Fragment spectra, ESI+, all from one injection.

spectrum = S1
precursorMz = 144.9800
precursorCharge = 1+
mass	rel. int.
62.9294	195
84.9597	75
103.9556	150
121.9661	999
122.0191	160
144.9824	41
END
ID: Likely inorganic or metal-containing ion. (p = 0.80). RT = 6.5 min

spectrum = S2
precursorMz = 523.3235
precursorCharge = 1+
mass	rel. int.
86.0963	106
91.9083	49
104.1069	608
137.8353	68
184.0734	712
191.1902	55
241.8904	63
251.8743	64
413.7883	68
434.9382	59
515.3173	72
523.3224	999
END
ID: By mass alone: 104.1069 C5H14NO+, 86.0963 C5H12N+. No confident formula. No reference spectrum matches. RT = 6.8 min

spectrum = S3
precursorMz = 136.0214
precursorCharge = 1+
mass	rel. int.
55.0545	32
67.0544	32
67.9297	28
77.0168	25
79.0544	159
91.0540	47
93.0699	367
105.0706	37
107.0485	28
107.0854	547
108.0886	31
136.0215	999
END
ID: No confident formula. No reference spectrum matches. RT = 7.0 min

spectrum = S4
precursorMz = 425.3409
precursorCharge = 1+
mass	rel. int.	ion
67.0544	45	C5H7+
69.0701	82	C5H9+
81.0700	157	C6H9+
85.0284	155	C4H5O2+
95.0856	145	C7H11+
109.1013	148	C8H13+
123.1166	74	C9H15+
129.0024	37
137.1321	77	C10H17+
165.0910	999	C10H13O2+
191.1054	37
203.1063	56	C13H15O2+
205.1213	61	C13H17O2+
217.1216	57	C14H17O2+
245.1534	53	C16H21O2+ (C13H24 lost)
307.7353	36
343.0515	42
425.3417	213	precursor
END
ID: [M+H]+ of C29H44O2; best candidate, uncertain: alpha-Tocotrienol, CC(C)=CCCC(C)=CCCC(C)=CCCC1(C)CCc2c(C)c(O)c(C)c(C)c2O1. Class: Prenol lipids. (p = 0.63). RT = 6.4 min.
Structure candidates for C29H44O2 [M+H]+, most likely first: alpha-Tocotrienol, CC(C)=CCCC(C)=CCCC(C)=CCCC1(C)CCc2c(C)c(O)c(C)c(C)c2O1 0.63; C=CC(=C(C)CCC=C(C)CCCC(C)C)C1(C)CCc2c(C)c(O)c(C)c(C)c2O1 0.03; not listed 0.34

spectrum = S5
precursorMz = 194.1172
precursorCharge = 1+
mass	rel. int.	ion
58.0656	177	C3H8N+ (C8H8O2 lost)
71.9521	14
107.0489	18
129.9783	13
135.0439	599	C8H7O2+ (C3H9N lost)
194.1174	999	precursor
END
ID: [M]+ of C11H16NO2; best candidate, uncertain: (4-carboxyphenyl)methyl-trimethylazanium, C[N+](C)(C)Cc1ccc(C(=O)O)cc1. (p = 0.58). RT = 6.6 min.
Structure candidates for C11H16NO2 [M]+, most likely first: (4-carboxyphenyl)methyl-trimethylazanium, C[N+](C)(C)Cc1ccc(C(=O)O)cc1 0.58; (3-carboxyphenyl)methyl-trimethylazanium, C[N+](C)(C)Cc1cccc(C(=O)O)c1 0.06; not listed 0.36

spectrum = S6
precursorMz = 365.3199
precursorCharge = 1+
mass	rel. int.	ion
81.0701	135	C6H9+
95.0855	240	C7H11+
107.0855	146	C8H11+
109.1011	154	C8H13+
121.1011	136	C9H13+
133.1012	136	C10H13+
135.1168	106	C10H15+
147.1167	121	C11H15+
149.1326	141	C11H17+
159.1169	150	C12H15+
161.1323	183	C12H17+
163.1482	121	C12H19+
173.1326	132	C13H17+ (C14H24 lost)
187.1483	119	C14H19+ (C13H22 lost)
189.1635	107	C14H21+ (C13H20 lost)
201.1637	151	C15H21+ (C12H20 lost)
215.1796	133	C16H23+ (C11H18 lost)
365.3202	999	precursor
END
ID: Best ion formula, uncertain: C27H41+. (p = 0.88). RT = 7.1 min

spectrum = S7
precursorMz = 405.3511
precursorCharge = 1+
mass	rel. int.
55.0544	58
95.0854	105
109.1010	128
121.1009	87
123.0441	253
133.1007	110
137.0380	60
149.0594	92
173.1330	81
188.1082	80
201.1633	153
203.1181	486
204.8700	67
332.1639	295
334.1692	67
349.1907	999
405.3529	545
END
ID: The ion is C30H45+. A better scan would help confirm this. Much of the strong signal is not assigned to this ion. RT = 7.2 min

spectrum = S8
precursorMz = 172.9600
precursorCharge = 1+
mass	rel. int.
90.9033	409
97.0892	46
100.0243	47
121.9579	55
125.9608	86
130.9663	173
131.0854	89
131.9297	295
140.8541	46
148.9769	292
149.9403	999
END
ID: Likely inorganic or metal-containing ion. (p = 0.80). RT = 6.9 min

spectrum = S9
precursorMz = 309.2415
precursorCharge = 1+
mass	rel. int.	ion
67.0546	470	C5H7+
69.0702	236	C5H9+
71.0857	862	C5H11+
79.0543	354	C6H7+
81.0701	464	C6H9+
93.0698	518	C7H9+
95.0855	255	C7H11+
97.1011	284	C7H13+
99.0803	896	C6H11O+
105.0700	226	C8H9+
107.0855	429	C8H11+
109.1013	294	C8H13+
135.1164	288	C10H15+ (C9H18O3 lost)
145.1013	250	C11H13+ (C8H20O3 lost)
151.1113	548	C10H15O+ (C9H18O2 lost)
161.1325	277	C12H17+ (C7H16O3 lost)
277.2157	999	C18H29O2+ (CH4O lost)
309.2417	257	precursor
END
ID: Probably FA 18:3;O methyl ester, C19H32O3, as [M+H]+. (p = 0.73). RT = 6.4 min

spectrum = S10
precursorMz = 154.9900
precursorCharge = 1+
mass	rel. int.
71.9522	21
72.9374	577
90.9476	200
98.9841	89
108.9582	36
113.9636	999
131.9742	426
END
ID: Likely inorganic or metal-containing ion. (p = 0.80). RT = 6.8 min

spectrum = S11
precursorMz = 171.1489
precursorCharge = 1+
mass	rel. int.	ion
55.0547	84	C4H7+ (C5H12N2O lost)
69.9878	59
72.0446	736	C3H6NO+ (C6H13N lost)
72.9376	105
83.0857	102	C6H11+ (C3H8N2O lost)
88.9521	65
89.0710	999	C3H9N2O+ (C6H10 lost)
89.9399	87
91.9129	83
116.9716	257
125.9607	94
130.9666	295
148.9776	750
156.0922	60
156.9794	65
171.1492	917	precursor
END
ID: [M+H]+ of C9H18N2O; a weak lead is 3-Cyclohexyl-1,1-dimethylurea, CN(C)C(=O)NC1CCCCC1 or something close to it. (p = 0.63). RT = 6.6 min.
Structure candidates for C9H18N2O [M+H]+, most likely first: 3-Cyclohexyl-1,1-dimethylurea, CN(C)C(=O)NC1CCCCC1 0.46; not listed 0.54

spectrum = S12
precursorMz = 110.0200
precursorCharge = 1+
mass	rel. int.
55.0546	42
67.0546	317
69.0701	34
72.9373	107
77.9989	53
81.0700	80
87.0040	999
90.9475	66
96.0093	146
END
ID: No confident formula. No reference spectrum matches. RT = 6.4 min

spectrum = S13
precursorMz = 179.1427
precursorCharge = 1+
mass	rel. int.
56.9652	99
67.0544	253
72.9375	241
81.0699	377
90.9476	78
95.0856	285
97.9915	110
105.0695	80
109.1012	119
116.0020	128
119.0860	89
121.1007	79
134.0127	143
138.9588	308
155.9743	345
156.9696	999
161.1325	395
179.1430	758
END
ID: C12H19O+; most likely C12H18O as [M+H]+. No structure assigned. RT = 6.5 min

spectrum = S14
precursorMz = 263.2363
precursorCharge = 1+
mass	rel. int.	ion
67.0545	280	C5H7+ (C13H24O lost)
81.0700	572	C6H9+ (C12H22O lost)
83.0856	114	C6H11+ (C12H20O lost)
93.0699	158	C7H9+ (C11H22O lost)
95.0855	562	C7H11+ (C11H20O lost)
107.0854	168	C8H11+ (C10H20O lost)
109.1011	356	C8H13+ (C10H18O lost)
119.0854	121	C9H11+ (C9H20O lost)
121.1011	249	C9H13+ (C9H18O lost)
123.1166	176	C9H15+ (C9H16O lost)
133.1011	156	C10H13+ (C8H18O lost)
135.1166	185	C10H15+ (C8H16O lost)
147.1167	122	C11H15+ (C7H16O lost)
149.1325	173	C11H17+ (C7H14O lost)
161.1322	133	C12H17+ (C6H14O lost)
163.1479	111	C12H19+ (C6H12O lost)
245.2260	386	C18H29+ (H2O lost)
263.2366	999	precursor
END
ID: The ion is C18H31O+. Class: Fatty Acyls. (p = 1.00). RT = 6.4 min

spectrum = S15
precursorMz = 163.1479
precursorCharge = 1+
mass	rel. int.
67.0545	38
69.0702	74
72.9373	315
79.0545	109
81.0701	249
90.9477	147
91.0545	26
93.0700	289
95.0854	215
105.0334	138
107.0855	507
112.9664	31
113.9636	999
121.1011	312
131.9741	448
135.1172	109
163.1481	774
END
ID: The ion is C12H19+. A better scan would help confirm this. RT = 7.0 min

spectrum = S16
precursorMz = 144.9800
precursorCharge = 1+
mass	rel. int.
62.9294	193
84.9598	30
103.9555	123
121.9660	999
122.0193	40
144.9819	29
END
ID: Likely inorganic or metal-containing ion. A better scan would help confirm this. (p = 0.78). RT = 7.0 min

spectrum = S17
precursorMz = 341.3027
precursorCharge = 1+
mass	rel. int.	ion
57.0340	32	C3H5O+
57.0703	471	C4H9+
67.0545	67	C5H7+
69.0701	73	C5H9+
71.0857	408	C5H11+
81.0699	130	C6H9+
83.0856	122	C6H11+
85.0761	42
85.1013	202	C6H13+
86.0599	126
91.9122	54
95.0855	123	C7H11+
97.1012	141	C7H13+
103.0865	55
109.1012	62	C8H13+
111.1170	47	C8H15+
165.0909	208
341.3044	999	precursor
END
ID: Probably MG 18:0, C21H42O4, as [M+H-H2O]+. (p = 0.79). RT = 7.1 min

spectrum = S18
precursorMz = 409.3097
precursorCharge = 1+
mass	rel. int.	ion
95.0855	104	C7H11+
105.0699	47	C8H9+
107.0853	45	C8H11+
109.1012	77	C8H13+
119.0855	68	C9H11+
121.1007	64	C9H13+
123.1179	60
133.1005	63	C10H13+
135.1166	94	C10H15+
151.0754	999	C9H11O2+
167.9118	64
189.1638	74	C14H21+
191.1067	121	C12H15O2+
203.1791	79	C15H23+
205.1225	61	C13H17O2+
245.2258	78	C18H29+ (C10H12O2 lost)
308.3308	54
409.3095	194	precursor
END
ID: Best ion formula, uncertain: C28H41O2+. A better scan would help confirm this. (p = 0.79). RT = 6.9 min.
Structure candidates for C28H40O2 [M+H]+, most likely first: CCOc1cc(C(C)CCCCCCCc2ccccc2)cc(OCC)c1C1CC1 0.06; 2-[(E)-2-(2,5-dihexylphenyl)ethenyl]-1,4-dimethoxybenzene, CCCCCCc1ccc(CCCCCC)c(C=Cc2cc(OC)ccc2OC)c1 0.03; CC=CC1CCC(C2CC=C(COc3ccc(OCC4CC4)c(C)c3C)CC2)CC1 0.03; not listed 0.88

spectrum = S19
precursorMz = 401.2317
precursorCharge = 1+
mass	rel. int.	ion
57.0701	41	C4H9+
60.0811	86
81.0699	87	C6H9+
85.0284	999	C4H5O2+
86.0317	52
95.0854	171	C7H11+
107.0854	145	C8H11+
135.1165	39
179.9969	41
181.0862	64	C10H13O3+
189.0883	40
197.0806	925	C10H13O4+
231.1015	73	C14H15O3+ (C10H18O2 lost)
235.0962	53	C13H15O4+ (C11H18O lost)
275.1277	44	C16H19O4+ (C8H14O lost)
283.2634	184
285.1490	50	C18H21O3+ (C6H12O2 lost)
401.2313	334	precursor
END
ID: The ion is C24H33O5+. A better scan would help confirm this. (p = 0.97). RT = 6.7 min

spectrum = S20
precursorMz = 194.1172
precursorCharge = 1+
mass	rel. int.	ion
58.0656	168	C3H8N+ (C8H8O2 lost)
107.0488	31	C7H7O+ (C4H9NO lost)
107.0858	18
111.9680	29
135.0439	590	C8H7O2+ (C3H9N lost)
135.1167	14
148.9765	38
194.1175	999	precursor
END
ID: [M]+ of C11H16NO2; best candidate, uncertain: (4-carboxyphenyl)methyl-trimethylazanium, C[N+](C)(C)Cc1ccc(C(=O)O)cc1. (p = 0.57). RT = 7.1 min.
Structure candidates for C11H16NO2 [M]+, most likely first: (4-carboxyphenyl)methyl-trimethylazanium, C[N+](C)(C)Cc1ccc(C(=O)O)cc1 0.57; (3-carboxyphenyl)methyl-trimethylazanium, C[N+](C)(C)Cc1cccc(C(=O)O)c1 0.06; not listed 0.37

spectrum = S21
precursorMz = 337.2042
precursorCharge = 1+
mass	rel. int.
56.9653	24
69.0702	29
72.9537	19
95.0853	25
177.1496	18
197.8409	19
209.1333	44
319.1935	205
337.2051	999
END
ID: Neutral losses: H2O to 319.1935. By mass alone: 95.0853 C7H11+, 69.0702 C5H9+. No confident formula. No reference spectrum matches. RT = 6.5 min

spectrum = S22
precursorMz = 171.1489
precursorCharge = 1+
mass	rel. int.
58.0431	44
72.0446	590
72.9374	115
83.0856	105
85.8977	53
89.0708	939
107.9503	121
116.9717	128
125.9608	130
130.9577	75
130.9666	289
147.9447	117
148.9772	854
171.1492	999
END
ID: [M+H]+ of C9H18N2O; a weak lead is 3-Cyclohexyl-1,1-dimethylurea, CN(C)C(=O)NC1CCCCC1 or something close to it. RT = 7.2 min

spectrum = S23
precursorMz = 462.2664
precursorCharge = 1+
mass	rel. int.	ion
81.0697	98	C6H9+
85.0652	85	C5H9O+
107.0857	105	C8H11+
119.0854	77	C9H11+
126.0221	999	C2H8NO3S+
133.1013	79	C10H13+
157.1019	83	C12H13+
159.1167	117	C12H15+
185.1327	81	C14H17+
199.1488	149	C15H19+
208.0638	137	C7H14NO4S+
209.1326	343	C16H17+
213.1631	107	C16H21+
227.1421	258	C16H19O+
227.1798	108	C17H23+
319.2418	411	C24H31+ (C2H9NO4S lost)
337.2527	686	C24H33O+ (C2H7NO3S lost)
462.2693	626	precursor
END
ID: Best ion formula, uncertain: C26H40NO4S+. (p = 0.64). RT = 6.9 min

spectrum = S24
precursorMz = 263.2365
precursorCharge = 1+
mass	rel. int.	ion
57.0703	242	C4H9+
64.9777	117
67.0545	446	C5H7+ (C13H24O lost)
69.0701	82	C5H9+ (C13H22O lost)
71.0857	81	C5H11+ (C13H20O lost)
81.0700	616	C6H9+ (C12H22O lost)
83.0856	86	C6H11+ (C12H20O lost)
93.0698	266	C7H9+ (C11H22O lost)
95.0855	691	C7H11+ (C11H20O lost)
107.0853	126	C8H11+ (C10H20O lost)
109.1008	284	C8H13+ (C10H18O lost)
119.0854	95	C9H11+ (C9H20O lost)
123.1165	142	C9H15+ (C9H16O lost)
133.1011	256	C10H13+ (C8H18O lost)
135.1170	160	C10H15+ (C8H16O lost)
147.1170	124	C11H15+ (C7H16O lost)
245.2261	441	C18H29+ (H2O lost)
263.2357	999	precursor
END
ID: The ion is C18H31O+. Class: Fatty Acyls. (p = 1.00). RT = 7.2 min

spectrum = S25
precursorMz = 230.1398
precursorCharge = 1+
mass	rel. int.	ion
51.9342	23
84.9596	34
124.0872	109	C6H10N3+ (C6H6N2 lost)
148.0869	69	C8H10N3+ (C4H6N2 lost)
179.9640	31
189.2313	27
196.1045	28
230.1398	999	precursor
END
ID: Best ion formula, uncertain: C12H16N5+. A better scan would help confirm this. (p = 0.86). RT = 7.2 min

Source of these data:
Organism: Mus musculus
Mass spectrometer: Q Exactive
Method: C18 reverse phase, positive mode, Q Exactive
Latitude and longitude as deposited: 40.10 N, 107.25 W
Strain: C57BL/6N
Treatment: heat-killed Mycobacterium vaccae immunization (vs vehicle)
Setting: normal light:dark cycle
Time: day -1
Social defeat: SD
Material: feces
Data set: ONR Primary - Stool
